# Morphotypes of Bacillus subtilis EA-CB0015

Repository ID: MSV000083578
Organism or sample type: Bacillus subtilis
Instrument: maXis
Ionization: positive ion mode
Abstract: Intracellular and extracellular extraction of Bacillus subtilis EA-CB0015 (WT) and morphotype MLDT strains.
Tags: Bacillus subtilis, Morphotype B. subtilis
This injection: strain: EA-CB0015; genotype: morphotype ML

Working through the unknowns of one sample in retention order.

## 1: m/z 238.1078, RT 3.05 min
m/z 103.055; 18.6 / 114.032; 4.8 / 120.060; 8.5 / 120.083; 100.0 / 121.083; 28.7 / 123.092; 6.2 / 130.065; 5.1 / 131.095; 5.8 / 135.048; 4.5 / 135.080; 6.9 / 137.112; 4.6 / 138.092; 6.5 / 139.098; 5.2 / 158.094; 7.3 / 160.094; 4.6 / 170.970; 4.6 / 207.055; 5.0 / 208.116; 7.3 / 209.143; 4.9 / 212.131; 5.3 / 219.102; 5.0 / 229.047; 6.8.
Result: Composition C12H16NO4+; not identified further. This scan alone may not settle the call. Some main peaks are unassigned, so the spectrum may be mixed.

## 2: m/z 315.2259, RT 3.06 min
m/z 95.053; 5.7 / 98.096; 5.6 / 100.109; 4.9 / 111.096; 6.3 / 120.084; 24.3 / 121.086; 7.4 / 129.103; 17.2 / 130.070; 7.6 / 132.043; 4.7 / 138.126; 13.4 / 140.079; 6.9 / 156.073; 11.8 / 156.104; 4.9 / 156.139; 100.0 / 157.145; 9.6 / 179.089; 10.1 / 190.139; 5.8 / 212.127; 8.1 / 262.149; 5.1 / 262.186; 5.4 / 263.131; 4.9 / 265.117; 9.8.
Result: Ion formula probably C16H31N2O4+. This scan alone may not settle the call. Confidence 0.81.

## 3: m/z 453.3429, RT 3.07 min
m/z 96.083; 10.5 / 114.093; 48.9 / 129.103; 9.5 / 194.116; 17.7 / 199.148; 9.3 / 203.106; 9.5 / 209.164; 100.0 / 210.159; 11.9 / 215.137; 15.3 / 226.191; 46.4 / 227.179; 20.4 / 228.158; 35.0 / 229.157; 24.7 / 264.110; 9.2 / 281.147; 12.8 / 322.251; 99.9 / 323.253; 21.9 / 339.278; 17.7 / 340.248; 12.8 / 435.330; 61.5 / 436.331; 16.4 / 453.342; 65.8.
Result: Composition C24H45N4O4+; not identified further. This scan alone may not settle the call. Confidence 0.97.

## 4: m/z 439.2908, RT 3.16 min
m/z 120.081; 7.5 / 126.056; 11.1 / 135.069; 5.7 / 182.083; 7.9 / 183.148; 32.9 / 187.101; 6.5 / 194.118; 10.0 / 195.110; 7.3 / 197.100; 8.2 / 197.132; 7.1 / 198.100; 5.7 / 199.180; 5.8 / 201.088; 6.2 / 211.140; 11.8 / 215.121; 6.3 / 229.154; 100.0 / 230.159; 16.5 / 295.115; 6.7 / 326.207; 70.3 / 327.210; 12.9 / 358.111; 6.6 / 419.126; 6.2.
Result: Ion formula probably C22H39N4O5+. Confidence 0.66.
Structure candidates for C22H38N4O5 [M+H]+, most likely first: CC(C)CC(N)C(=O)N1CCCC1C(=O)N1CCCC1C(=O)NC(CC(C)C)C(=O)O (0.07); CCC(C)C(N)C(=O)N1CCCC1C(=O)N1CCCC1C(=O)NC(C(=O)O)C(C)CC (in silico) (0.05); CCC(C)C(N)C(=O)N1CCCC1C(=O)N1CCCC1C(=O)NC(CC(C)C)C(=O)O (in silico) (0.04); other (0.84)

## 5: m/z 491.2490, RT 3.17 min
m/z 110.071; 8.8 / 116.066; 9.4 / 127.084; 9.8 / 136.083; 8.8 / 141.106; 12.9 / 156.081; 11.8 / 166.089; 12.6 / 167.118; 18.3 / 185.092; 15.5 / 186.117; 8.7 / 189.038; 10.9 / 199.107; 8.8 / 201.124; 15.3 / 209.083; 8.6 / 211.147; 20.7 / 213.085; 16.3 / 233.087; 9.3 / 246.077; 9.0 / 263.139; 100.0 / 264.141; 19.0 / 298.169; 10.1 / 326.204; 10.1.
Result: Ion formula probably C24H35N4O7+. The call may need more than this one scan. Confidence 0.58.
Structure candidates for C24H34N4O7 [M+H]+, most likely first: CCC(C)C(NC(=O)C(N)CC(=O)O)C(=O)N1CCCC1C(=O)NC(Cc1ccccc1)C(=O)O (0.11); CC(C)C(NC(=O)C(N)CCC(=O)O)C(=O)N1CCCC1C(=O)NC(Cc1ccccc1)C(=O)O (in silico) (0.04); other (0.85)

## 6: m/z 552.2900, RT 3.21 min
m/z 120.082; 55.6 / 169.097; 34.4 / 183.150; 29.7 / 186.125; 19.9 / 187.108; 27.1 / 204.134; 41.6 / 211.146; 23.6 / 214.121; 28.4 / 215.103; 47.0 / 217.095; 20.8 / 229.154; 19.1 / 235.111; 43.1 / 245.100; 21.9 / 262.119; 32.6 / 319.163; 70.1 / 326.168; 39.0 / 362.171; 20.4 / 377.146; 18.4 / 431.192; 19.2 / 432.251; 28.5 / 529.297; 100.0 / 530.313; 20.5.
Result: Small ions: 120.082 C8H10N+. Often a marker: 120.082 (phenylalanine immonium); isomers are possible.

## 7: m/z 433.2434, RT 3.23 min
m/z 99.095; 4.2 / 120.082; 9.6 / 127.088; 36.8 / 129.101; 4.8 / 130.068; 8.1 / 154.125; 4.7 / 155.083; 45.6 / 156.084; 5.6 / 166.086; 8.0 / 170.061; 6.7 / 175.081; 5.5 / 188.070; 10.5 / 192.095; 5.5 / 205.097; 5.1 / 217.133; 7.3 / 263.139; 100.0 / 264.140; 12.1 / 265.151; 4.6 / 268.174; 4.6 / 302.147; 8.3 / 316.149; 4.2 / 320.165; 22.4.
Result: Ion formula probably C22H33N4O5+. This scan alone may not settle the call. Confidence 0.75.
Structure candidates for C22H32N4O5 [M+H]+, most likely first: CC(N)C(=O)NC(C(=O)N1CCCC1C(=O)NC(Cc1ccccc1)C(=O)O)C(C)C (0.15); CCC(C)C(N)C(=O)NCC(=O)N1CCCC1C(=O)NC(Cc1ccccc1)C(=O)O (in silico) (0.04); other (0.81)

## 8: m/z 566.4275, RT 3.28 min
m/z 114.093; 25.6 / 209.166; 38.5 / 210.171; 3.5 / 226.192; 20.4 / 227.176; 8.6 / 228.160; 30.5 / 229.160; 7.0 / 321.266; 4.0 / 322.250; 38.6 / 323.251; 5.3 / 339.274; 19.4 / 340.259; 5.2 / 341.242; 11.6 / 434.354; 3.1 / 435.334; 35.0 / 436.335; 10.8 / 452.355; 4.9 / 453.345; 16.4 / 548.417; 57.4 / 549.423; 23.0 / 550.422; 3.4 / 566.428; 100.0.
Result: Losses from the precursor: H2O to 548.417. Peaks explained: 548.417 C30H54N5O4+, 322.250 C18H32N3O2+, 209.166 C12H21N2O+. [M+H]+ of C30H55N5O5; best candidate, uncertain: O=C1CCCCCNC(=O)CCCCCNC(=O)CCCCCNC(=O)CCCCCNC(=O)CCCCCN1. Confidence 0.56.
Structure candidates for C30H55N5O5 [M+H]+, most likely first: O=C1CCCCCNC(=O)CCCCCNC(=O)CCCCCNC(=O)CCCCCNC(=O)CCCCCN1 (0.56); other (0.44)

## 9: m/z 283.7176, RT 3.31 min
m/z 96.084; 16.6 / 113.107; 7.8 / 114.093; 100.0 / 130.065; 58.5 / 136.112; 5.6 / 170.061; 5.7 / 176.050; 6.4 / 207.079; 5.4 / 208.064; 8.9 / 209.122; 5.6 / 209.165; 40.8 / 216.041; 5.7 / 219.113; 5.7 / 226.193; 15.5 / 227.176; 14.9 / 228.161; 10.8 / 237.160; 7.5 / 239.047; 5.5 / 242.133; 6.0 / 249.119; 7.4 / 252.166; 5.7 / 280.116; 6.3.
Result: Not annotated.

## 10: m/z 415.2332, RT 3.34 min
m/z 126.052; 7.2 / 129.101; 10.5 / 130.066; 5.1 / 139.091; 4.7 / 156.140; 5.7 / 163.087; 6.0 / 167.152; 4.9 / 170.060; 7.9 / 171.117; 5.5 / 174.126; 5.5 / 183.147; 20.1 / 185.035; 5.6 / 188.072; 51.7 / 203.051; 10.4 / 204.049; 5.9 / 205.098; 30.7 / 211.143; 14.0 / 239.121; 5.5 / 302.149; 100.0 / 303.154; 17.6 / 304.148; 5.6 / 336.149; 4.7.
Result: Assigned ions: 302.149 C16H20N3O3+, 205.098 C11H13N2O2+, 188.072 C11H10NO2+. [M+H]+ of C22H30N4O4; a weak lead is CCC(C)C(N)C(=O)N1CCCC1C(=O)NC(Cc1c[nH]c2ccccc12)C(=O)O or something close to it. Confidence 0.52.
Structure candidates for C22H30N4O4 [M+H]+, most likely first: CCC(C)C(N)C(=O)N1CCCC1C(=O)NC(Cc1c[nH]c2ccccc12)C(=O)O (0.23); CC(C)CC(N)C(=O)N1CCCC1C(=O)NC(Cc1c[nH]c2ccccc12)C(=O)O (0.16); other (0.61)

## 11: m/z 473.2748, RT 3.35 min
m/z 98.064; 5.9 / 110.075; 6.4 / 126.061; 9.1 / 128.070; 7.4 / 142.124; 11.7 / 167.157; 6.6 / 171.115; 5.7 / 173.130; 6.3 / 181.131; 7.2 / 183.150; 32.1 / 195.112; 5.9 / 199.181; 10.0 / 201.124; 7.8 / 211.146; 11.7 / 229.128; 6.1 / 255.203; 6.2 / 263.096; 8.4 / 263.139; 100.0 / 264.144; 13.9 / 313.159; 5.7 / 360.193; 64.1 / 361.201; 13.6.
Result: Assigned ions: 360.193 C19H26N3O4+, 263.139 C14H19N2O3+, 211.146 C11H19N2O2+, 199.181 C11H23N2O+, 183.150 C10H19N2O+, 142.124 C8H16NO+. Ion formula probably C25H37N4O5+. Confidence 0.60.

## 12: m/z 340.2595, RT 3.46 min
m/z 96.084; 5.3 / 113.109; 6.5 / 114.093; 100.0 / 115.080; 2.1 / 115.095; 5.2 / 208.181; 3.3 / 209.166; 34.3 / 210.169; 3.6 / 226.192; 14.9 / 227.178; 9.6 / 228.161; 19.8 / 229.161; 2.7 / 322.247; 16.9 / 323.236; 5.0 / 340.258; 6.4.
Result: Peaks explained: 322.247 C18H32N3O2+, 228.161 C12H22NO3+, 209.166 C12H21N2O+, 114.093 C6H12NO+. Likely O=C1CCCCCNC(=O)CCCCCNC(=O)CCCCCN1 (C18H33N3O3, [M+H]+). Confidence 0.72.
Structure candidates for C18H33N3O3 [M+H]+, most likely first: O=C1CCCCCNC(=O)CCCCCNC(=O)CCCCCN1 (0.72); other (0.28)

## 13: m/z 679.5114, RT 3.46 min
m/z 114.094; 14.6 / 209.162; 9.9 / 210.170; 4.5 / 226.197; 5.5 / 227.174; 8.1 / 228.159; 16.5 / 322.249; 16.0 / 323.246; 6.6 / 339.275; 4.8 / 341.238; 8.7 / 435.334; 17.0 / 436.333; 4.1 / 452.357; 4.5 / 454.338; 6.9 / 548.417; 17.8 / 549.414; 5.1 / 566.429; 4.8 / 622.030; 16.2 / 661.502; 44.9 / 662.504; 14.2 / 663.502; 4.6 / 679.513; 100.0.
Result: Losses from the precursor: H2O to 661.502. Main product ions: 661.502 C36H65N6O5+, 548.417 C30H54N5O4+, 435.334 C24H43N4O3+. Ion formula probably C36H67N6O6+. Confidence 0.81.

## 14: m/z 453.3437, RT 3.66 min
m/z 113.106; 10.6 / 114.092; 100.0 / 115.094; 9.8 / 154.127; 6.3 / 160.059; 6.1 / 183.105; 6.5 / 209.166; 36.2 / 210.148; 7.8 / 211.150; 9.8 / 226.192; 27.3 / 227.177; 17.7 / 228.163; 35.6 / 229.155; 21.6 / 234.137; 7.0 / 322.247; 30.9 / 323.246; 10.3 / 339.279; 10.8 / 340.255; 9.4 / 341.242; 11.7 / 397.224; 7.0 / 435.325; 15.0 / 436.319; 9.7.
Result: Main product ions: 322.247 C18H32N3O2+, 209.166 C12H21N2O+, 114.092 C6H12NO+. Ion formula probably C24H45N4O4+. Confidence 0.58.

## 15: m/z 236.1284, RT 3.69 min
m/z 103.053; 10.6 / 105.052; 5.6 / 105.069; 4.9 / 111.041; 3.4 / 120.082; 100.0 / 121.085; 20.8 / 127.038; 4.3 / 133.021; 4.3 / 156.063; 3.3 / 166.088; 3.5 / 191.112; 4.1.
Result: Fragments: 120.082 C8H10N+, 103.053 C8H7+. [M+H]+ of C13H17NO3; best candidate, uncertain: Phe-C4:0, CCCC(=O)NC(Cc1ccccc1)C(=O)O. Confidence 0.56.
Structure candidates for C13H17NO3 [M+H]+, most likely first: Phe-C4:0, CCCC(=O)NC(Cc1ccccc1)C(=O)O (0.56); 2-(2-methylpropanoylamino)-3-phenylpropanoic acid, CC(C)C(=O)NC(Cc1ccccc1)C(=O)O (0.06); other (0.38)

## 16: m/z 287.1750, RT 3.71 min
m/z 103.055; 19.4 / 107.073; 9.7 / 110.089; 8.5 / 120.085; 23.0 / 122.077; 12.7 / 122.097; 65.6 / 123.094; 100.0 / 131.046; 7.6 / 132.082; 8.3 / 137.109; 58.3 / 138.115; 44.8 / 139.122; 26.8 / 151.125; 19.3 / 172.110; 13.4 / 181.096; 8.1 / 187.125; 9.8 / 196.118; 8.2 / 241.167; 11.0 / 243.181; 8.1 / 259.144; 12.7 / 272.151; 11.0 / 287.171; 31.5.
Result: Losses from the precursor: C2H4 to 259.144. Main product ions: 259.144 C15H19N2O2+, 139.122 C8H15N2+, 137.109 C8H13N2+, 132.082 C9H10N+, 122.097 C8H12N+, 103.055 C8H7+. Likely formula C17H22N2O2 ([M+H]+, ion C17H23N2O2+). Confidence 0.93.

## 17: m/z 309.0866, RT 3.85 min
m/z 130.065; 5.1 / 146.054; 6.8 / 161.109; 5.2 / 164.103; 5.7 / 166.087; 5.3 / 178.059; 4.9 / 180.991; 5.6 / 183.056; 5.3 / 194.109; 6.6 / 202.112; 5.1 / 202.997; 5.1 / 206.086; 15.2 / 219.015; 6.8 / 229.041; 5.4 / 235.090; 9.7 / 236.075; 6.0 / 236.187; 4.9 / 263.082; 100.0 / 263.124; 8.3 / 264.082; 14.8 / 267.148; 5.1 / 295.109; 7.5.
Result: Losses from the precursor: CH2O2 to 263.082. Main product ions: 263.082 C16H11N2O2+, 183.056 C11H7N2O+, 130.065 C9H8N+. Likely formula C17H12N2O4 ([M+H]+, ion C17H13N2O4+). Confidence 0.79.
Structure candidates for C17H12N2O4 [M+H]+, most likely first: Flazin, O=C(O)c1cc2c([nH]c3ccccc32)c(-c2ccc(CO)o2)n1 (0.47); O=C(O)CN1C(=O)c2ccccc2N2C(=O)c3ccccc3C12 (0.09); other (0.44)

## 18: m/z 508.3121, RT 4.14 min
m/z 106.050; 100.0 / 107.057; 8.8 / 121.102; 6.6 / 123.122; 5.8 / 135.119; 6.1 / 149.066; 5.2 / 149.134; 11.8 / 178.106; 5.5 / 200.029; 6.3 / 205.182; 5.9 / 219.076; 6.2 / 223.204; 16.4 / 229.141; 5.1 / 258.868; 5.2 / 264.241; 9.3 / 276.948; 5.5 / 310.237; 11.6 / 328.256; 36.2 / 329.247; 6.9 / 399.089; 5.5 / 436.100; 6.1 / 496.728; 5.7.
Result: Ion formula probably C24H46NO10+. This scan alone may not settle the call. Confidence 0.81.
Structure candidates for C24H45NO10 [M+H]+, most likely first: Broussonetine A, O=C(CCCO)CCCCCCCCCC1NC(CO)C(O)C1OC1OC(CO)C(O)C(O)C1O (0.14); Broussonetine B, O=C(CCCCO)CCCCCCCCC1NC(CO)C(O)C1OC1OC(CO)C(O)C(O)C1O (0.13); O=C(O)CC(CCCCCCCCCC1CCC(O)C(CO)N1)OC1OC(CO)C(O)C(O)C1O (0.03); other (0.70)

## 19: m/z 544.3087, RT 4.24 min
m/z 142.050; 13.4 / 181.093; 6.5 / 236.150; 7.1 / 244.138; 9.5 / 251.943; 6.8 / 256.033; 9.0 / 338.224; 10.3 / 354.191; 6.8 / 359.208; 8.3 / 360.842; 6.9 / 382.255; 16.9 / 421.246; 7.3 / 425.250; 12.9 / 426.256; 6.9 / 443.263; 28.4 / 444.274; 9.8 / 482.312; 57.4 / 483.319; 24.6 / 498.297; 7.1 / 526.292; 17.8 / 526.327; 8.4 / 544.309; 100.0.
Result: Losses from the precursor: C6H10O5 to 382.255. Likely formula C25H47NO10 ([M+Na]+, ion C25H47NNaO10+). Another ion of the same compound would help confirm this. Confidence 0.78.

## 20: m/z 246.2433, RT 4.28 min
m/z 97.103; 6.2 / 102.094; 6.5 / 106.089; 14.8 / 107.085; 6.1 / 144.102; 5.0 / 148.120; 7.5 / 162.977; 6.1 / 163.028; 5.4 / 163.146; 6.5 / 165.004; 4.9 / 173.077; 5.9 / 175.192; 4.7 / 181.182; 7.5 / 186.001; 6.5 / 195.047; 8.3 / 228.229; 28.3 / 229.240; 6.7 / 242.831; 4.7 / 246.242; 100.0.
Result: Ion formula probably C14H32NO2+. This scan alone may not settle the call.

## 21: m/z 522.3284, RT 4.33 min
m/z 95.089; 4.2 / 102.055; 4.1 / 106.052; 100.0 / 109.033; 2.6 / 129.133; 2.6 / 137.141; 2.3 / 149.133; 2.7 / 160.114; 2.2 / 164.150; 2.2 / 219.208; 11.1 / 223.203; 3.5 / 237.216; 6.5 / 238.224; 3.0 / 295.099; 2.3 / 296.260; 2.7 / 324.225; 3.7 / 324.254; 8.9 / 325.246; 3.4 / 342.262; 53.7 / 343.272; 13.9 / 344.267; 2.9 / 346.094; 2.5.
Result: Fragments: 342.262 C19H36NO4+, 324.254 C19H34NO3+, 106.052 C3H8NO3+, 102.055 C4H8NO2+. Likely formula C25H47NO10 ([M+H]+, ion C25H48NO10+). Class: Fatty Acyls. Confidence 0.83.

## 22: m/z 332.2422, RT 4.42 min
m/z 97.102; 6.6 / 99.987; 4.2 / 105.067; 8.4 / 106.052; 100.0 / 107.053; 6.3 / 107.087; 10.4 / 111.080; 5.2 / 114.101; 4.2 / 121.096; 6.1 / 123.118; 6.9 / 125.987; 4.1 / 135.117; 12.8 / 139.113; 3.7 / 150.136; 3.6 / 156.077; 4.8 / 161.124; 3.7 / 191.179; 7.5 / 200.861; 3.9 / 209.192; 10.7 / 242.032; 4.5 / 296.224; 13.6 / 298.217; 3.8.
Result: Losses from the precursor: 2 H2O to 296.224. Assigned ions: 296.224 C17H30NO3+, 209.192 C14H25O+, 135.117 C10H15+, 107.087 C8H11+. Likely formula C17H33NO5 ([M+H]+, ion C17H34NO5+). Some main peaks are unassigned, so the spectrum may be mixed.
